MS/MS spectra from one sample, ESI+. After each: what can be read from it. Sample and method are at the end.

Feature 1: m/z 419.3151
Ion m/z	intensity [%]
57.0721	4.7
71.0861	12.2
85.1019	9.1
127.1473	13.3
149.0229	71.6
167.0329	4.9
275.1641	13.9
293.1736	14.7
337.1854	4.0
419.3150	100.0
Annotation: Assigned ions: 293.1736 C17H25O4+, 275.1641 C17H23O3+, 149.0229 C8H5O3+, 127.1473 C9H19+, 85.1019 C6H13+, 71.0861 C5H11+. Likely Diisononyl phthalate, CC(C)CCCCCCOC(=O)c1ccccc1C(=O)OCCCCCCC(C)C or a close isomer (C26H42O4, [M+H]+). It comes off at 4.6 min.
Ranked candidates for C26H42O4 [M+H]+: Diisononyl phthalate, CC(C)CCCCCCOC(=O)c1ccccc1C(=O)OCCCCCCC(C)C (0.75); Bis(3,5,5-trimethylhexyl) phthalate, CC(CCOC(=O)c1ccccc1C(=O)OCCC(C)CC(C)(C)C)CC(C)(C)C (0.08); other (0.17)

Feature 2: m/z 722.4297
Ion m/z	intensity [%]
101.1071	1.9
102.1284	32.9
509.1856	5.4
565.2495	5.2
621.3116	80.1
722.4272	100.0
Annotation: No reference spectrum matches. Candidate ion formulas, none certain: C35H64NO14+, score 0.15. By mass alone: 102.1284 C6H16N+. It comes off at 4.7 min.

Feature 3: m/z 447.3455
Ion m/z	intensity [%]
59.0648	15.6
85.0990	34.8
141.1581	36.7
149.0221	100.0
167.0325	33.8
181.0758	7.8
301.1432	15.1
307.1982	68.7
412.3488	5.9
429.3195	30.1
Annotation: Ion C28H47O4+, likely [M+H]+ of C28H46O4; structure open. It comes off at 5.1 min.

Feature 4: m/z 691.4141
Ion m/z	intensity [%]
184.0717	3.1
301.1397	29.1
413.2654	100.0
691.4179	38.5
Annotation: Ion C40H60NaO8+, likely [M+Na]+ of C40H60O8; structure open. It comes off at 5.2 min.

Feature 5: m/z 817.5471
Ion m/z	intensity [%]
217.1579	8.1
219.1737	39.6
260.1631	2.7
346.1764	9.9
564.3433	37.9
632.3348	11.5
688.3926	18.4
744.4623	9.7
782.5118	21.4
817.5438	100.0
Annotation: Ion C48H73N4O7+, likely [M+NH4]+ of C48H69N3O7; structure open. It comes off at 5.3 min.
Ranked candidates for C48H69N3O7 [M+NH4]+: CC(C)(C)c1cc(Cn2c(=O)n(Cc3cc(C(C)(C)C)c(O)c(C(C)(C)C)c3)c(=O)n(C(O)c3cc(C(C)(C)C)c(O)c(C(C)(C)C)c3)c2=O)cc(C(C)(C)C)c1O (in silico) (0.12); CC(C)(C)c1cc(Cn2c(=O)n(Cc3cc(C(C)(C)C)c(O)c(C(C)(C)C)c3)c(=O)n(Cc3cc(C(C)(C)C)c(O)c(C(C)(C)CO)c3)c2=O)cc(C(C)(C)C)c1O (in silico) (0.04); other (0.84)

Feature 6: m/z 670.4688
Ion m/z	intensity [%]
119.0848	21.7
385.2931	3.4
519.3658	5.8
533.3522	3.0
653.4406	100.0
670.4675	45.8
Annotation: Ion C40H64NO7+, likely [M+NH4]+ of C40H60O7; structure open. It comes off at 5.4 min.
Ranked candidates for C40H60O7 [M+NH4]+: CCCCCCCCCCCCCCCCCC(=O)OCC(O)C1OC(c2ccc(C)cc2)OC2COC(c3ccc(C)cc3)OC21 (0.30); CCCCCCCCCCCCCCCCCC(=O)OCC(O)C1OC(c2ccc(C)c(C)c2)OC2COC(c3ccccc3)OC21 (in silico) (0.03); CCCCCCCCCCCCCCCC(=O)OCC(O)C1OC(c2ccc(CC)cc2)OC2COC(c3ccc(CC)cc3)OC21 (in silico) (0.03); other (0.64)

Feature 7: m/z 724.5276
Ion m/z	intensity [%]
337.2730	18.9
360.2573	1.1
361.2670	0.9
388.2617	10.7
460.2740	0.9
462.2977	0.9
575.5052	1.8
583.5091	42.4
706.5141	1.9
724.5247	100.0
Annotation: Fragment formulas: 706.5141 C41H73NO6P+, 583.5091 C39H67O3+, 337.2730 C21H37O3+. Tentatively the lipid PE O-36:5 (C41H74NO7P, [M+H]+). It comes off at 6.4 min.

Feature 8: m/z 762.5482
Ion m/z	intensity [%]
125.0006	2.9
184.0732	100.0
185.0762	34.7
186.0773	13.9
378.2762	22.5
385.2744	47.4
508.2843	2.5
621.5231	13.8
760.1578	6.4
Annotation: Assigned ions: 385.2744 C25H37O3+, 378.2762 C19H41NO4P+, 184.0732 C5H15NO4P+. Best ion formula, uncertain: C44H77NO7P+. Likely class: Glycerophospholipids. It comes off at 6.9 min.

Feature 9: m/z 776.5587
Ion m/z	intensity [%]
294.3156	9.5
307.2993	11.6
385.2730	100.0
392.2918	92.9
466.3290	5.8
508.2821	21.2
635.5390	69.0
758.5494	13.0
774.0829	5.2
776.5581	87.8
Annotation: Tentatively the lipid PE O-40:7 (C45H78NO7P, [M+H]+). It comes off at 7.2 min.

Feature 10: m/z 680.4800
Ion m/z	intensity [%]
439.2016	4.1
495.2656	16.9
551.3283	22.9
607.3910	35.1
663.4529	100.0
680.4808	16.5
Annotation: [M+NH4]+ of C42H63O4P, probably Tris(2,4-di-tert-butylphenyl)phosphate, CC(C)(C)c1ccc(OP(=O)(Oc2ccc(C(C)(C)C)cc2C(C)(C)C)Oc2ccc(C(C)(C)C)cc2C(C)(C)C)c(C(C)(C)C)c1. It comes off at 7.7 min.
Ranked candidates for C42H63O4P [M+NH4]+: Tris(2,4-di-tert-butylphenyl)phosphate, CC(C)(C)c1ccc(OP(=O)(Oc2ccc(C(C)(C)C)cc2C(C)(C)C)Oc2ccc(C(C)(C)C)cc2C(C)(C)C)c(C(C)(C)C)c1 (0.73); tris(3,5-ditert-butylphenyl) phosphate, CC(C)(C)c1cc(OP(=O)(Oc2cc(C(C)(C)C)cc(C(C)(C)C)c2)Oc2cc(C(C)(C)C)cc(C(C)(C)C)c2)cc(C(C)(C)C)c1 (0.04); other (0.23)

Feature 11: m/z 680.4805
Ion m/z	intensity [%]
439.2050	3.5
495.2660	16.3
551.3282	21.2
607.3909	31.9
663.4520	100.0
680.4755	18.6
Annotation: Main product ions: 663.4520 C42H64O4P+, 607.3909 C38H56O4P+, 551.3282 C34H48O4P+, 495.2660 C30H40O4P+. [M+NH4]+ of C42H63O4P, probably Tris(2,4-di-tert-butylphenyl)phosphate, CC(C)(C)c1ccc(OP(=O)(Oc2ccc(C(C)(C)C)cc2C(C)(C)C)Oc2ccc(C(C)(C)C)cc2C(C)(C)C)c(C(C)(C)C)c1. Likely class: Organic phosphoric acids and derivatives. It comes off at 7.9 min.
Ranked candidates for C42H63O4P [M+NH4]+: Tris(2,4-di-tert-butylphenyl)phosphate, CC(C)(C)c1ccc(OP(=O)(Oc2ccc(C(C)(C)C)cc2C(C)(C)C)Oc2ccc(C(C)(C)C)cc2C(C)(C)C)c(C(C)(C)C)c1 (0.73); tris(3,5-ditert-butylphenyl) phosphate, CC(C)(C)c1cc(OP(=O)(Oc2cc(C(C)(C)C)cc(C(C)(C)C)c2)Oc2cc(C(C)(C)C)cc(C(C)(C)C)c2)cc(C(C)(C)C)c1 (0.04); other (0.23)

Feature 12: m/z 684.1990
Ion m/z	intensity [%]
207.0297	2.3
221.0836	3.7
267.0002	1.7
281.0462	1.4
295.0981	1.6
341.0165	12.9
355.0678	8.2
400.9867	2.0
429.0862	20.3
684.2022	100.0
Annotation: Likely siloxane background ion. It comes off at 8.2 min.

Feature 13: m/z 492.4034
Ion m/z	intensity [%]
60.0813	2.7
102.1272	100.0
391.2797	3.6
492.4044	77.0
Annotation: Best ion formula, uncertain: C30H54NO4+. It comes off at 8.5 min.

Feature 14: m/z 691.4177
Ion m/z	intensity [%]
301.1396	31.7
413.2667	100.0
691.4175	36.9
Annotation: Best ion formula, uncertain: C40H60NaO8+. It comes off at 8.5 min.

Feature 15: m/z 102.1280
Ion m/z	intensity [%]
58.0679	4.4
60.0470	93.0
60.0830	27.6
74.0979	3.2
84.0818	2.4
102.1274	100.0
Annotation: Best ion formula, uncertain: C6H16N+. It comes off at 8.6 min.

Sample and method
Species: Mus musculus
Genotype: mdx/mTR mutant
Health: muscular dystrophy model
Method: positive mode
Material: tibialis anterior skeletal muscle
Study: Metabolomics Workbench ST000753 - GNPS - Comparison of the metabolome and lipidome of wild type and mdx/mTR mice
Keywords: Metabolomics Workbench, ST000753, MS analysis
